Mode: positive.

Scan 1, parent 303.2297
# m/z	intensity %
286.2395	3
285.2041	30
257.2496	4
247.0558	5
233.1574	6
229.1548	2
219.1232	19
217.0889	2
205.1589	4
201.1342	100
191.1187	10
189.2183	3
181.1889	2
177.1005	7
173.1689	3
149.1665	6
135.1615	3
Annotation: Ion formula C20H31O2+; adduct and structure open. This scan alone may not settle the call. Much of the strong signal is not assigned to this ion. Eluted at 21.1 min.

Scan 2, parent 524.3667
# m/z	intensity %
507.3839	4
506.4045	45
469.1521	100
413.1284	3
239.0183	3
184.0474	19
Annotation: Ion formula probably C26H55NO7P+. This scan alone may not settle the call. Much of the strong signal is not assigned to this ion. Eluted at 21.2 min.

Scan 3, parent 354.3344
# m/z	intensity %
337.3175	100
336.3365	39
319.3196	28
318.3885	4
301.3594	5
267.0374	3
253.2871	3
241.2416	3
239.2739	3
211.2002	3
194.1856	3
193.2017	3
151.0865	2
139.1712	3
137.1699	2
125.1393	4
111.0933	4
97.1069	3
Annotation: Ion formula probably C22H44NO2+. This scan alone may not settle the call. Much of the strong signal is not assigned to this ion. Eluted at 21.3 min.

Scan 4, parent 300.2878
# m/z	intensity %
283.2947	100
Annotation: Ion formula C18H38NO2+; adduct and structure open. Much of the strong signal is not assigned to this ion. Eluted at 21.4 min.

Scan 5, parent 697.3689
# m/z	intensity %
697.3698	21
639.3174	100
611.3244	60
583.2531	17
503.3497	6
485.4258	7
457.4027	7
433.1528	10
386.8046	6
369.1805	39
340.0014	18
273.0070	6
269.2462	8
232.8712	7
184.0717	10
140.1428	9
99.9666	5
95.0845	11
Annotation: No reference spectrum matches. No formula scored well. Small ions: 140.1428 C9H18N+, 95.0845 C7H11+. Eluted at 21.4 min.

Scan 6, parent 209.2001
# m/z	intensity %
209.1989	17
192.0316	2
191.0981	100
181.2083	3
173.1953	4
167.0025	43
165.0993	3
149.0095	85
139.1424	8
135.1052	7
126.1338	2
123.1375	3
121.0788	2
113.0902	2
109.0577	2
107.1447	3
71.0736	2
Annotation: Ion formula C13H25N2+; adduct and structure open. This scan alone may not settle the call. Much of the strong signal is not assigned to this ion. Eluted at 21.4 min.

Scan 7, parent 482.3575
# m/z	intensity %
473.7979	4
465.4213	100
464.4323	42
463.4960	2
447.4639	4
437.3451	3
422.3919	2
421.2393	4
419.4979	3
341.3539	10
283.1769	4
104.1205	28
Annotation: Ion formula C24H53NO6P+; adduct and structure open. This scan alone may not settle the call. Much of the strong signal is not assigned to this ion. Eluted at 21.5 min.

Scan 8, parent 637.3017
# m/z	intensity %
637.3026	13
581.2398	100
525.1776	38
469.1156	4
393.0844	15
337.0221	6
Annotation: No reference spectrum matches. Tentative formulas, best first: C29H49O15+ (score 0.69, explains 96%). The first would be C29H48O15 as [M+H]+. Assuming C29H49O15+: assigned ions: 581.2398 C25H41O15+, 525.1776 C21H33O15+, 469.1156 C17H25O15+, 393.0844 C11H21O15+, 337.0221 C7H13O15+. Neutral losses: C4H8 to 581.2398. Eluted at 21.5 min.

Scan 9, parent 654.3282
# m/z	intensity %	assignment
637.3044	32	C33H51O8P2+ (loss of NH3)
581.2387	100	C29H43O8P2+ (loss of C4H11N)
525.1760	24	C25H35O8P2+
514.3585	6
483.0934	6
479.2985	6
457.1199	6
362.7375	6
311.6822	5
292.8395	6
264.3003	6
256.1239	6
242.8082	6
235.7655	6
205.2394	8
173.8956	6
Annotation: Ion formula probably C33H54NO8P2+. This spectrum alone may not be enough to confirm it. Estimated probability 0.65. Eluted at 21.5 min.
Chance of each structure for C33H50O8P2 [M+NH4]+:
  0.30 CC(C)(C)c1ccc(OP2(=O)OCC3(CO2)COP(=O)(Oc2ccc(C(C)(C)C)cc2C(C)(C)C)OC3)c(C(C)(C)C)c1
  0.70 other

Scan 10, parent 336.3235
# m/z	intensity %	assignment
319.2979	100	C22H39O+ (loss of NH3)
301.2875	63	C22H37+ (loss of H2O + NH3)
240.2308	6	C15H30NO+ (loss of C7H12)
226.2159	5	C14H28NO+
224.1859	79
221.2255	7	C16H29+
219.2099	6	C16H27+
205.1942	6	C15H25+
198.1845	5	C12H24NO+
189.1635	7
175.1472	10	C13H19+
170.1532	7	C10H20NO+
165.1633	6	C12H21+
163.1474	8	C12H19+
161.1317	11	C12H17+
156.1376	7	C9H18NO+
151.1473	8	C11H19+
149.1319	11	C11H17+
147.1160	9	C11H15+
142.1222	10	C8H16NO+
139.1110	5	C9H15O+
137.1319	11	C10H17+
135.1163	13	C10H15+
133.1005	8	C10H13+
128.1063	10	C7H14NO+
125.0956	5	C8H13O+
123.1163	22	C9H15+
121.1006	12	C9H13+
114.0907	10	C6H12NO+
112.0611	60
111.1161	12	C8H15+
109.1005	27	C8H13+
107.0848	6	C8H11+
100.0749	6	C5H10NO+
97.1005	15	C7H13+
95.0848	29	C7H11+
Annotation: Tentatively the lipid FA 22:2 amide (C22H41NO, [M+H]+). Estimated probability 0.78. Eluted at 21.6 min.

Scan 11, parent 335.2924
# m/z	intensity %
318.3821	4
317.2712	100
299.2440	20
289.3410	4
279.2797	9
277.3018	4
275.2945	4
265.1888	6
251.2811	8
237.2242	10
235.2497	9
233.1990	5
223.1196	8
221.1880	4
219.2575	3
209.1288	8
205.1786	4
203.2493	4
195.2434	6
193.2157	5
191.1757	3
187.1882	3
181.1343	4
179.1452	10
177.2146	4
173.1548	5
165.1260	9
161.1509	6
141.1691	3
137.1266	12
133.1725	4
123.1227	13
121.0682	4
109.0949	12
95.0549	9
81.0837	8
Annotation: Ion formula C22H39O2+; adduct and structure open. This scan alone may not settle the call. Much of the strong signal is not assigned to this ion. Eluted at 21.6 min.

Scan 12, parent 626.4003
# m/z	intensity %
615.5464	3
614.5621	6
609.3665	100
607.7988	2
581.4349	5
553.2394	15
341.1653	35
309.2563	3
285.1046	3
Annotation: Ion formula C37H56NO7+; adduct and structure open. This scan alone may not settle the call. Eluted at 21.7 min.

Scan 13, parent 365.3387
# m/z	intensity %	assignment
348.2874	11
347.2950	26
329.2812	7
320.2934	10
309.1797	18
233.2267	8
205.1940	11	C15H25+
191.1786	15	C14H23+
179.1423	8	C12H19O+
177.1638	11	C13H21+
165.1630	17	C12H21+
163.1475	15	C12H19+
163.1111	6	C11H15O+
161.1317	9	C12H17+
155.1057	7	C9H15O2+
151.1474	29	C11H19+
151.1127	6
149.1318	18	C11H17+
149.0950	6	C10H13O+
139.1114	8	C9H15O+
137.1319	30	C10H17+
137.0953	9	C9H13O+
135.1160	16	C10H15+
135.0797	15	C9H11O+
133.1009	8	C10H13+
127.1115	9	C8H15O+
125.1319	7	C9H17+
123.1163	100	C9H15+
123.0798	14	C8H11O+
121.1003	14	C9H13+
111.1161	20	C8H15+
109.1005	61	C8H13+
107.0847	8	C8H11+
99.0799	8	C6H11O+
97.1005	17	C7H13+
95.0848	31	C7H11+
Annotation: Likely formula C24H44O2 ([M+H]+, ion C24H45O2+). Estimated probability 0.78. Eluted at 21.8 min.

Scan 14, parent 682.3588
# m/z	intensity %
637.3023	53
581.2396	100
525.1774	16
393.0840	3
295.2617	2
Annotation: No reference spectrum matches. Tentative formulas, best first: C31H56NO15+ (score 0.41, explains 100%). Neutral losses: C2H7N to 637.3023. Eluted at 21.8 min.

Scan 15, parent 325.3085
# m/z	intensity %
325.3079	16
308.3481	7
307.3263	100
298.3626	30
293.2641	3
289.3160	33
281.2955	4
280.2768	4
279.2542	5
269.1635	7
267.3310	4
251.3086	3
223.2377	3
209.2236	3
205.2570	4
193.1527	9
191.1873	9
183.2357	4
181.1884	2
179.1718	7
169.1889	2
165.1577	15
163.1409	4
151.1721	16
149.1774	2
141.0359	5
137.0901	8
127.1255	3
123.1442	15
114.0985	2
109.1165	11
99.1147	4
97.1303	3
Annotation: Ion formula C21H41O2+; adduct and structure open. This scan alone may not settle the call. Much of the strong signal is not assigned to this ion. Eluted at 21.9 min.

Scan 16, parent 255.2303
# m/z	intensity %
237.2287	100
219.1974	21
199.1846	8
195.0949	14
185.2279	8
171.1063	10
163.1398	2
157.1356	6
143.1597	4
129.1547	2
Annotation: Ion formula C16H31O2+; adduct and structure open. This scan alone may not settle the call. Much of the strong signal is not assigned to this ion. Eluted at 22.0 min.

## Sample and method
Organism or sample type: Homo sapiens
Acquired on: LTQ Orbitrap Velos
Study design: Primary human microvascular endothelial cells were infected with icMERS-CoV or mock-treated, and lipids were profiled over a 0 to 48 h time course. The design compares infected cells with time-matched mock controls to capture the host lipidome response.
Treatment: icMERS-CoV infection
Method: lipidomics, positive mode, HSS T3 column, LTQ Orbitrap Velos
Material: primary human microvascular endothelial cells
Extract: MPLEx chloroform phase (lipids)
Time: 12 h
Title: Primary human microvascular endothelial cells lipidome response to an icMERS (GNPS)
